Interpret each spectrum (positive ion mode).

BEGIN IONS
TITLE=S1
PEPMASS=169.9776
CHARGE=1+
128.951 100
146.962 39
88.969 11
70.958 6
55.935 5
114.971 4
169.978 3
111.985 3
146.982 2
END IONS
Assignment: Reads as inorganic or metal-containing ion. (p = 0.80). Retention 396 s.

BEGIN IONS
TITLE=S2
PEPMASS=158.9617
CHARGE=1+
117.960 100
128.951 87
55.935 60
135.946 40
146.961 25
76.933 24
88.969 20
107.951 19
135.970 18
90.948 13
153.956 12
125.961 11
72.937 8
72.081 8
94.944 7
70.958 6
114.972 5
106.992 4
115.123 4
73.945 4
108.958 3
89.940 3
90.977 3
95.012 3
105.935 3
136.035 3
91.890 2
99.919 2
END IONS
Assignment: Reads as inorganic or metal-containing ion. (p = 0.80). Retention 404 s.

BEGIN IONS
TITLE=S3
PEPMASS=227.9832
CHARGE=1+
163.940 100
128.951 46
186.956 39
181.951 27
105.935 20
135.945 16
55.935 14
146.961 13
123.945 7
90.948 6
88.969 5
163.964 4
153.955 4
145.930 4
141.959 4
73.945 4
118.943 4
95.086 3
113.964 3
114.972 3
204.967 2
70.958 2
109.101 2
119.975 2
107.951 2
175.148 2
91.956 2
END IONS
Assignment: Reads as inorganic or metal-containing ion. (p = 0.80). Retention 410 s.

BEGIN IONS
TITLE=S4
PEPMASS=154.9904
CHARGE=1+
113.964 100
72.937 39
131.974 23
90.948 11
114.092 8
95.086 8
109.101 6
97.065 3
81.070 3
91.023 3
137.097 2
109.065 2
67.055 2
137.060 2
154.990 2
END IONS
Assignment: Reads as inorganic or metal-containing ion. (p = 0.80). Retention 421 s.

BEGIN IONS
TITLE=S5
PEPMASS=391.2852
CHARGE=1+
355.264 100 C24H35O2+ (2 H2O lost)
149.023 45 C8H5O3+
213.164 17 C16H21+
147.117 11 C11H15+
159.117 10 C12H15+
161.132 9 C12H17+
373.275 9 C24H37O3+ (H2O lost)
119.086 8 C9H11+
319.243 7 C24H31+ (H8O4 lost)
145.102 7 C11H13+
337.252 7 C24H33O+ (3 H2O lost)
199.148 7 C15H19+
241.196 6 C18H25+
107.086 6 C8H11+
81.070 6 C6H9+
121.101 6 C9H13+
133.101 6 C10H13+
93.070 6 C7H9+
95.086 5 C7H11+
105.070 5 C8H9+
207.138 5 C13H19O2+
71.086 5 C5H11+
135.117 5 C10H15+
309.260 5
245.154 4 C16H21O2+
131.086 4 C10H11+
185.133 4
227.179 4
END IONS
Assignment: Likely 12-Ketolithocholic acid, CC(CCC(=O)O)C1CCC2C3CCC4CC(O)CCC4(C)C3CC(=O)C12C or a close isomer (C24H38O4, [M+H]+). Class: Steroids and steroid derivatives. (p = 0.73). Retention 421 s.
Possible structures for C24H38O4 [M+H]+ (probability): 12-Ketolithocholic acid, CC(CCC(=O)O)C1CCC2C3CCC4CC(O)CCC4(C)C3CC(=O)C12C 28% | 3beta-Hydroxy-11-oxo-5beta-cholan-24-oic Acid, CC(CCC(=O)O)C1CCC2C3CCC4CC(O)CCC4(C)C3C(=O)CC12C 12% | 3alpha,7beta-Dihydroxy-5beta-chol-22-en-24-oic Acid, CC(C=CC(=O)O)C1CCC2C3C(O)CC4CC(O)CCC4(C)C3CCC12C 6% | 7beta-Hydroxy-12-oxo-5beta-cholan-24-oic Acid, CC(CCC(=O)O)C1CCC2C3C(O)CC4CCCCC4(C)C3CC(=O)C12C 5% | none of these 49%

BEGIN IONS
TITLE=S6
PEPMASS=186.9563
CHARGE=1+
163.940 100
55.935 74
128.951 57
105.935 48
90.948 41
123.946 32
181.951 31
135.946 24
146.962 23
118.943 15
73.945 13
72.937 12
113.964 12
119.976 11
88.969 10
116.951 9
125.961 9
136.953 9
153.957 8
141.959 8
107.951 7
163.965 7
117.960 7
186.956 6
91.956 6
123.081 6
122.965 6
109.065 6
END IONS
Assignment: Reads as inorganic or metal-containing ion. (p = 0.80). Retention 424 s.

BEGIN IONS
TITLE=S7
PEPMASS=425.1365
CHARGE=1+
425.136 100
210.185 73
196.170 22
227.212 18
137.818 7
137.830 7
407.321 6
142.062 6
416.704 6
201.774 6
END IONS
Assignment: Composition C22H26KO6+; not identified further. Another ion of the same compound would help confirm this. Some main peaks are unassigned, so the spectrum may be mixed. Retention 426 s.

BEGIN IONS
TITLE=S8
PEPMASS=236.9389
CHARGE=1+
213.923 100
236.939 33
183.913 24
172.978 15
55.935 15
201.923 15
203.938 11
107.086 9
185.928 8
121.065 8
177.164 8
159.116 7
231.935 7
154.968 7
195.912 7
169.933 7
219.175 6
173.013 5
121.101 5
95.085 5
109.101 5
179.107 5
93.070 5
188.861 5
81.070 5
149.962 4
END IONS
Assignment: Reads as inorganic or metal-containing ion. (p = 0.80). Retention 429 s.

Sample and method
Sample origin: Mus musculus
Acquired on: Q Exactive
Preparation in this study: Microflow LC on a Q Exactive.
Study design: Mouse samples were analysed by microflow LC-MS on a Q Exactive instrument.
Sample: method: microflow LC, Q Exactive
Project: 07192021 samples QE data
